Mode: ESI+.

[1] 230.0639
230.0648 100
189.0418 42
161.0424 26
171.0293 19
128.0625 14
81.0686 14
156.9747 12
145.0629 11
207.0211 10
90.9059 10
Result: Best ion formula, uncertain: C13H12NOS+. This scan alone may not settle the call. Eluted at 281 s.

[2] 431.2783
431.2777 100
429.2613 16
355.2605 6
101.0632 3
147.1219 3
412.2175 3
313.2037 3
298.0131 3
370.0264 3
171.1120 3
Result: Ion formula C24H40NaO5+; adduct and structure open. This scan alone may not settle the call. Eluted at 291 s.

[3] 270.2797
270.2800 100 precursor
240.2698 64 C16H34N+ (CH2O lost)
95.0851 34 C7H11+ (C10H25NO lost)
252.2711 16
241.2723 14
83.0847 11 C6H11+ (C11H25NO lost)
81.0696 9 C6H9+ (C11H27NO lost)
109.1000 8
186.2189 6
123.1188 5
Result: C17H36NO+; most likely C17H35NO as [M+H]+. No structure assigned. This scan alone may not settle the call. Eluted at 311 s.
Candidates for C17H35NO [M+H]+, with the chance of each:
- 2-aminoheptadec-3-en-1-ol, CCCCCCCCCCCCCC=CC(N)CO (12%)
- other (88%)

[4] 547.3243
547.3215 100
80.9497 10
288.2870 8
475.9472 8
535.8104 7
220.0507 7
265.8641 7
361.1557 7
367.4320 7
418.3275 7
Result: Best ion formula, uncertain: C29H48NaO8+. Another ion of the same compound would help confirm this. Eluted at 312 s.

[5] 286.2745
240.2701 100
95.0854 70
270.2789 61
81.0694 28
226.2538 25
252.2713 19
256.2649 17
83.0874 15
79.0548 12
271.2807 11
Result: Ion formula C17H36NO2+; adduct and structure open. Eluted at 315 s.

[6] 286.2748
256.2650 100 C16H34NO+ (CH2O lost)
268.2642 68 C17H34NO+ (H2O lost)
240.2707 48
286.2745 46 precursor
257.2661 19
250.2532 17 C17H32N+ (2 H2O lost)
269.2674 15
81.0705 12 C6H9+
238.2546 12
86.0606 10 C4H8NO+
Result: C17H36NO2+; most likely C17H35NO2 as [M+H]+. No structure assigned. Eluted at 320 s.
Candidates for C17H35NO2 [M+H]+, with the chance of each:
- 3-dehydro-15-methylhexadecasphinganine, CC(C)CCCCCCCCCCCC(=O)C(N)CO (15%)
- 2-amino-1-hydroxyheptadecan-3-one, CCCCCCCCCCCCCCC(=O)C(N)CO (7%)
- other (78%)

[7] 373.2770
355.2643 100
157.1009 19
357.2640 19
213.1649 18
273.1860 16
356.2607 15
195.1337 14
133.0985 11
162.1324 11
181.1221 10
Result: Formula candidates: C21H41O3S+ (score 0.36, explains 32%). Low-mass fragments fit 157.1009 C12H13+. Eluted at 338 s.

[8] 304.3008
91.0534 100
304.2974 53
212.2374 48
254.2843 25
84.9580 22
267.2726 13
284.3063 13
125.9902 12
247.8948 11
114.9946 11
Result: Formula candidates: C21H38N+ (score 0.20, explains 28%). Low-mass fragments fit 91.0534 C7H7+. Eluted at 339 s.

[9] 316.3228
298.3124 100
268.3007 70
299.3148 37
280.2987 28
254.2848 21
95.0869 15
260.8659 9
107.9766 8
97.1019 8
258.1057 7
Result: Ion formula C19H42NO2+; adduct and structure open. This scan alone may not settle the call. Eluted at 342 s.

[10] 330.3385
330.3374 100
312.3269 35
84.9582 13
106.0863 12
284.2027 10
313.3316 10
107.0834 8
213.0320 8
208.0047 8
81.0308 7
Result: Best ion formula, uncertain: C20H44NO2+. This scan alone may not settle the call. Eluted at 346 s.

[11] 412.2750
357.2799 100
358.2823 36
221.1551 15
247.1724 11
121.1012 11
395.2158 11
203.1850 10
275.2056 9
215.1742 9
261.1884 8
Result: Low-mass fragments fit 121.1012 C9H13+. Eluted at 359 s.

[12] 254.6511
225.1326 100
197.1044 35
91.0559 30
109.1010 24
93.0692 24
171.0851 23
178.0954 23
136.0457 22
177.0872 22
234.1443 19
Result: Not annotated. Eluted at 359 s.

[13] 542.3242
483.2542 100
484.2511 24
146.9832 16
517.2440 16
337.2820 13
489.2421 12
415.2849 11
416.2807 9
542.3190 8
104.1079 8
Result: Best ion formula, uncertain: C28H49NO7P+. Eluted at 361 s.

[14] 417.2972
145.0614 100 C5H9N2O3+
106.0490 47 C3H8NO3+
415.2855 45
116.0343 23 C4H6NO3+
237.2206 21 C16H29O+ (C5H12N2O5 lost)
357.2757 20 C19H37N2O4+ (C2H4O2 lost)
119.0837 19
163.0753 16 C10H11O2+
149.1340 15
100.0390 13 C4H6NO2+
Result: C21H41N2O6+; most likely C21H40N2O6 as [M+H]+. No structure assigned. This scan alone may not settle the call. Eluted at 363 s.

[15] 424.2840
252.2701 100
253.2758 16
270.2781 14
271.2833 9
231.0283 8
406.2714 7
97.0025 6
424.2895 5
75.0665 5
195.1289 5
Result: Best ion formula, uncertain: C20H43NO6P+. This scan alone may not settle the call. Eluted at 363 s.

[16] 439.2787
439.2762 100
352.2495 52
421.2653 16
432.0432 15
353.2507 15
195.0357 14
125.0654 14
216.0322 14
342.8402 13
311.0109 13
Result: Best ion formula, uncertain: C21H40N2NaO6+. This scan alone may not settle the call. Eluted at 364 s.

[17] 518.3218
459.2493 100 C21H41NaO7P+ (C3H9N lost)
104.1059 48
460.2515 43
184.0742 29
146.9803 19
415.2200 8 C19H37NaO6P+ (C5H13NO lost)
164.9932 7 C2H7NaO5P+
86.0940 6
459.1877 5
518.3177 5 precursor
Result: Probably LPC 16:0, C24H50NO7P, as [M+Na]+. This scan alone may not settle the call. Eluted at 372 s.

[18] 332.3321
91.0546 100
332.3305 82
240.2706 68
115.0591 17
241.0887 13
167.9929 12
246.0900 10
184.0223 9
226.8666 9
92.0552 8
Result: Likely Benzyl-dimethyl-tetradecylammonium, CCCCCCCCCCCCCC[N+](C)(C)Cc1ccccc1 or a close isomer (C23H42N, [M]+). Eluted at 372 s.

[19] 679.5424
538.5212 100 C34H68NO3+ (C2H8NO4P lost)
539.5290 30
540.5178 14
312.2918 11
520.4956 11
538.2669 9
187.0520 8 C8H12O3P+
325.9591 8
475.2722 7
415.0037 6
Result: Tentatively the lipid PE-Cer 34:0;O3 (C36H75N2O7P, [M+H]+). This scan alone may not settle the call. Eluted at 375 s.

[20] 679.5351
538.5166 100 C34H68NO3+ (C2H8NO4P lost)
539.5187 35
521.5145 13
312.2931 11
270.2834 11
326.3093 9
453.3645 8
475.2762 7
252.2678 7 C17H34N+
453.2987 6 C22H46O7P+
Result: Tentatively the lipid PE-Cer 34:0;O3 (C36H75N2O7P, [M+H]+). This scan alone may not settle the call. Eluted at 377 s.

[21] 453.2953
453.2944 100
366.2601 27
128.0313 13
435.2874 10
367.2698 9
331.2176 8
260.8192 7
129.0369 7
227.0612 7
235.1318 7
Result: Ion formula C22H42N2NaO6+; adduct and structure open. This scan alone may not settle the call. Eluted at 378 s.

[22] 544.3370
485.2617 100 C23H43NaO7P+ (C3H9N lost)
146.9820 32 C2H5NaO4P+
104.1063 30 C5H14NO+
486.2692 22
86.0977 13
544.3357 8 precursor
441.2338 8
155.0096 7
132.9895 7
339.2912 6
Result: Tentatively the lipid LPC 18:1 (C26H52NO7P, [M+Na]+). Eluted at 380 s.

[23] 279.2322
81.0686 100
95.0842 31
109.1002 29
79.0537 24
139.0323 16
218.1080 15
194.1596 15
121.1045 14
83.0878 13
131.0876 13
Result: Ion formula C18H31O2+; adduct and structure open. Eluted at 380 s.

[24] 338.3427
97.1012 100 C7H13+
83.0857 95 C6H11+
121.1011 73 C9H13+
95.0853 60 C7H11+
86.0606 50 C4H8NO+
114.0915 47 C6H12NO+
135.1172 47 C10H15+
100.0748 46 C5H10NO+
107.0844 43
142.1241 40
Result: C22H44NO+; most likely C22H43NO as [M+H]+. No structure assigned. Class: Fatty Acyls. Eluted at 381 s.

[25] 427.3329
410.3066 100 C27H40NO2+ (NH3 lost)
168.0811 52 C12H10N+
364.2980 31 C26H38N+ (CH5NO2 lost)
350.2861 30 C25H36N+ (C2H7NO2 lost)
354.3194 30
355.3199 26
411.3092 25
144.0820 14
210.0922 14 C14H12NO+
182.0989 13
Result: C27H43N2O2+; most likely C27H42N2O2 as [M+H]+. No structure assigned. Eluted at 385 s.
Candidates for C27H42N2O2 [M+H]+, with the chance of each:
- CCCCCCCCCCCCCCCC1NC(C(=O)O)Cc2c1[nH]c1ccccc21 (in silico) (21%)
- other (79%)

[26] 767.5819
357.2786 100 C24H37O2+
358.2821 32
339.2669 27 C24H35O+
767.5761 14 precursor
275.2006 13 C18H27O2+
322.2589 6
98.9835 6
195.1358 6
119.0135 5
261.1806 5
Result: C48H79O7+; most likely C48H78O7 as [M+H]+. No structure assigned. Eluted at 399 s.

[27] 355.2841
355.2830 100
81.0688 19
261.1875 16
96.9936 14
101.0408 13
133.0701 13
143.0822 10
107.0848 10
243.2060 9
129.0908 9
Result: Best ion formula, uncertain: C21H39O4+. Eluted at 404 s.

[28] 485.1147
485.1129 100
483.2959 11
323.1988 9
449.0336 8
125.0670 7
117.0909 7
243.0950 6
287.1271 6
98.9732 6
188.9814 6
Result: Best ion formula, uncertain: C23H21F3N2NaO3S+. Another ion of the same compound would help confirm this. Eluted at 409 s.

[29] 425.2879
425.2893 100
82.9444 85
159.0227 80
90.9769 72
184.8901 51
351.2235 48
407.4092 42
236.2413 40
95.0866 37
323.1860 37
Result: Best ion formula, uncertain: C22H42NaO6+. This scan alone may not settle the call. Much of the strong signal is not assigned to this ion. Eluted at 418 s.

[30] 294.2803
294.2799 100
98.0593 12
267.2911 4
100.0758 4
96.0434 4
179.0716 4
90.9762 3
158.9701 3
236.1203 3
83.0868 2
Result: Best ion formula, uncertain: C19H36NO+. This scan alone may not settle the call. Eluted at 419 s.

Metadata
Source given for the study: multiple bacteria species
MS platform: maXis
Preparation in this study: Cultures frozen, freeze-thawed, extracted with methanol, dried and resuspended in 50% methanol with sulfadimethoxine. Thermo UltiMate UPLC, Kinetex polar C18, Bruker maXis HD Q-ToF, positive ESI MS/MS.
Run details: medium: fecal culture medium with bile salts; time: 72 h anaerobic incubation; strain: Bacteroides sp. 1_1_6; method: polar C18 reverse phase, positive ESI, maXis Q-ToF; material: bacterial culture; extract: methanol
Project: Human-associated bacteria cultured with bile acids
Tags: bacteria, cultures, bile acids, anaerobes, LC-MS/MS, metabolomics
